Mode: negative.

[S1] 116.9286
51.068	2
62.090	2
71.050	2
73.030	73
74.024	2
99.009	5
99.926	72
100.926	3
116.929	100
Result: Unknown. The spectrum may be mixed. Observed at 4.2 min. CE 57.

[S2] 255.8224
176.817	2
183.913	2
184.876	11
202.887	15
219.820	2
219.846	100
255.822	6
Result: Reads as inorganic or metal-containing ion. Observed at 4.2 min. CE 57.

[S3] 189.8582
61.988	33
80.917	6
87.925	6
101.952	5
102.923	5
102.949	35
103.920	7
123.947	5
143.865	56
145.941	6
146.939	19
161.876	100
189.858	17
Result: Reads as inorganic or metal-containing ion. Observed at 4.2 min. CE 57.

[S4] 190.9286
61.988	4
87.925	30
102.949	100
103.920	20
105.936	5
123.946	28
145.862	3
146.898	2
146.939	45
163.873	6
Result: Reads as inorganic or metal-containing ion. Observed at 4.2 min. CE 57.

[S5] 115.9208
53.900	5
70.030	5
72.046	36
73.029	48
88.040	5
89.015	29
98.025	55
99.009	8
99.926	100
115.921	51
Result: No annotation. The spectrum may be mixed. Observed at 4.2 min. CE 57.

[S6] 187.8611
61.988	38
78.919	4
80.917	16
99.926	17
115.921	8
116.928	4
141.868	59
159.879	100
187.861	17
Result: Reads as inorganic or metal-containing ion. Observed at 4.2 min. CE 57.

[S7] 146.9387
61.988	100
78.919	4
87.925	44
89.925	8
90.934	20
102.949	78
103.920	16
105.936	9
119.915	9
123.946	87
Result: Reads as inorganic or metal-containing ion. Observed at 4.2 min. CE 57.

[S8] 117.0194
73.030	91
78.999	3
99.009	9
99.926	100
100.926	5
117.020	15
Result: Likely Succinic acid, O=C(O)CCC(=O)O (C4H6O4, [M-H]-). Observed at 4.2 min. CE 57.

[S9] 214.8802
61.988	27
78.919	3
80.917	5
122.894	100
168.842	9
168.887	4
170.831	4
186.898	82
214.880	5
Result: Reads as inorganic or metal-containing ion. Observed at 4.2 min. CE 57.

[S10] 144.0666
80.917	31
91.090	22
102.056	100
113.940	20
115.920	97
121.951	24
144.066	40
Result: Ion C6H10NO3-, likely [M-H]- of C6H11NO3; structure open. Observed at 4.2 min. CE 57.

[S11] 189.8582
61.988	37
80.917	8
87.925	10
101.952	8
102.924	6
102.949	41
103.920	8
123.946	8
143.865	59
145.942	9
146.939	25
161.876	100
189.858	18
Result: Reads as inorganic or metal-containing ion. Observed at 4.2 min. CE 57.

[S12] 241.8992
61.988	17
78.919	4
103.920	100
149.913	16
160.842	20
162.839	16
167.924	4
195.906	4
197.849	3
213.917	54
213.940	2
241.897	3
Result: Reads as inorganic or metal-containing ion. Observed at 4.2 min. CE 57.

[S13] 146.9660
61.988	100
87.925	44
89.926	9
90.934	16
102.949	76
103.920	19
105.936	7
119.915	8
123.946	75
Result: Reads as inorganic or metal-containing ion. The spectrum may be mixed. Observed at 4.3 min. CE 57.

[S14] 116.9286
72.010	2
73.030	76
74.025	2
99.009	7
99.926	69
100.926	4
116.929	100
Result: Unassigned. The spectrum may be mixed. Observed at 4.3 min. CE 57.

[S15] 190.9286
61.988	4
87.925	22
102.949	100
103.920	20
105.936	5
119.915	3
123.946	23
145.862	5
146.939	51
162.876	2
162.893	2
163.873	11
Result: Reads as inorganic or metal-containing ion. Observed at 4.3 min. CE 57.

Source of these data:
Species named by the depositors: Eggerthella lenta
Acquired on: Thermo Q Exactive HF hybrid Orbitrap
Sample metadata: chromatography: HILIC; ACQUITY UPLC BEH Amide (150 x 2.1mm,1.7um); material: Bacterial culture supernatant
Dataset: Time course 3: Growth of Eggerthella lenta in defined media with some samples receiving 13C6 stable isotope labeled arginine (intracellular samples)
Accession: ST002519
